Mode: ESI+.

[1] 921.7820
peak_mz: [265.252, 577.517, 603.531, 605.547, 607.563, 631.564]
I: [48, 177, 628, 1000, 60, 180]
ann: ["C18H33O+", null, "C37H72NaO4+", "C37H74NaO4+", "C37H76NaO4+", null]
ID: Best ion formula, uncertain: C58H106NaO6+. RT 10.8 min.

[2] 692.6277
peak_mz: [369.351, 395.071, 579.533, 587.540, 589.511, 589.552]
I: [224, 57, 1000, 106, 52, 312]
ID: Reads as inorganic or metal-containing ion. (p = 0.80). RT 10.8 min.

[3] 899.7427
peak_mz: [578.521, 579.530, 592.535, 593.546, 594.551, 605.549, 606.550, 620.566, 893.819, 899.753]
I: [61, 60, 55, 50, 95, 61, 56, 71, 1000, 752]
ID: Composition C55H104KO6+; not identified further. Another ion of the same compound would help confirm this. Some main peaks are unassigned, so the spectrum may be mixed. RT 10.8 min.

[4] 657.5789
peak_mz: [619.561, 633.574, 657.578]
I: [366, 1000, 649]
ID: Reads as inorganic or metal-containing ion. (p = 0.65). RT 10.9 min.

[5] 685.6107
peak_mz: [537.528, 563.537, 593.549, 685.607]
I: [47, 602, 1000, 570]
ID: Reads as inorganic or metal-containing ion. (p = 0.65). RT 10.9 min.

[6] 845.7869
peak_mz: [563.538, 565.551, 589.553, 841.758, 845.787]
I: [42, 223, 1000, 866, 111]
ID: Best ion formula, uncertain: C55H105O5+. RT 10.9 min.

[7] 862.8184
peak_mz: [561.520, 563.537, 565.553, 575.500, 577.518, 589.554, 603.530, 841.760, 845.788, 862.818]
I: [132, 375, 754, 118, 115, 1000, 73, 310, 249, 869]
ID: Composition C55H108NO5+; not identified further. A better scan would help confirm this. RT 11.0 min.

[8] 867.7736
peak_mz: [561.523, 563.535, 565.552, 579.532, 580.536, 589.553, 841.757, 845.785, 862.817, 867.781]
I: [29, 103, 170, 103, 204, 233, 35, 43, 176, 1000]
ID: Composition C55H104NaO5+; not identified further. Another ion of the same compound would help confirm this. RT 11.0 min.

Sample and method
Source: Rattus norvegicus
Preparation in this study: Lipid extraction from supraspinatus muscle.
Material: supraspinatus muscle
Time: 10 days after surgery
Setting: left shoulder
Health: rotator cuff tear
Dataset: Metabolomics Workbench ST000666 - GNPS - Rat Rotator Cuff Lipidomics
